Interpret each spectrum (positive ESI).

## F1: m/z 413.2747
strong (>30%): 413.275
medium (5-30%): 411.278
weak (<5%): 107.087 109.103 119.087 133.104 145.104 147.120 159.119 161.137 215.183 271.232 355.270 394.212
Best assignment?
Small ions: 109.103 C8H13+, 107.087 C8H11+. Formula: undetermined. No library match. Retention 5.4 min.

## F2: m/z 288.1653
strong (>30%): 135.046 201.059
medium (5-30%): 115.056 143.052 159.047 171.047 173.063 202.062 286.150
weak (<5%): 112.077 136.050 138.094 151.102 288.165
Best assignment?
Tentative formulas, best first: C14H26NO3S+ (score 0.14, explains 73%). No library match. Retention 5.4 min.

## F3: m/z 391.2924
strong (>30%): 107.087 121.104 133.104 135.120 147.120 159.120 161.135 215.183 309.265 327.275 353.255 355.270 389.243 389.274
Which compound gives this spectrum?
Losses from the precursor: 2 H2O to 355.270, CH2O2 + H2O to 327.275. Small ions: 107.087 C8H11+. Formula: undetermined. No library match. Retention 5.3 min.

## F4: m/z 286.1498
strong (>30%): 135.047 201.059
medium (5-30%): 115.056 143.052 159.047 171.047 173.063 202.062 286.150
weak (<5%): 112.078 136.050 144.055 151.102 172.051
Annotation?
Tentative formulas, best first: C14H24NO3S+ (score 0.09, explains 76%). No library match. Retention 5.5 min.

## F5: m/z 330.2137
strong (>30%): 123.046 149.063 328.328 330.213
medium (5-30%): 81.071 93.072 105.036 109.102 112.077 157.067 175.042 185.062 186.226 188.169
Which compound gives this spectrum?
Small ions: 109.102 C8H13+, 81.071 C6H9+. Formula: undetermined. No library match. Retention 5.4 min.

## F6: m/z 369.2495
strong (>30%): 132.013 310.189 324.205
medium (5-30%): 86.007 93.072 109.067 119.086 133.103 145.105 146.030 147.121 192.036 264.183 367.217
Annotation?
Small ions: 109.067 C7H9O+, 93.072 C7H9+. Formula: undetermined. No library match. Retention 5.3 min.

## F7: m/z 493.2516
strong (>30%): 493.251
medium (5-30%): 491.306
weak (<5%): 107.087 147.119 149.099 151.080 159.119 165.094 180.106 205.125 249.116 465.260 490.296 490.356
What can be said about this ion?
Small ions: 107.087 C8H11+. Formula: undetermined. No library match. Retention 5.3 min.

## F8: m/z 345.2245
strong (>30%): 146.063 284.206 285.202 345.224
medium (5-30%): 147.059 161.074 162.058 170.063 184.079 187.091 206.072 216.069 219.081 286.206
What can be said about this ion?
Losses from the precursor: C2H4O2 to 285.202. Tentative formulas, best first: C17H33N2O3S+ (score 0.19, explains 96%). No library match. Retention 5.3 min.

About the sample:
Source: Homo sapiens
Instrument: impact
Study design: Fecal metabolomics of children and adolescents with type 1 diabetes compared with healthy controls. Stool extracts were analysed by untargeted LC-MS/MS, with solvent, resuspension and no-injection blanks and standard mixes as controls.
Sample metadata: extract: methanol-water (1:1); material: feces; clinical group: type 1 diabetes; method: C18 reverse phase, positive ESI, Bruker Maxis Impact
Project: SEED Grants - - Fecal
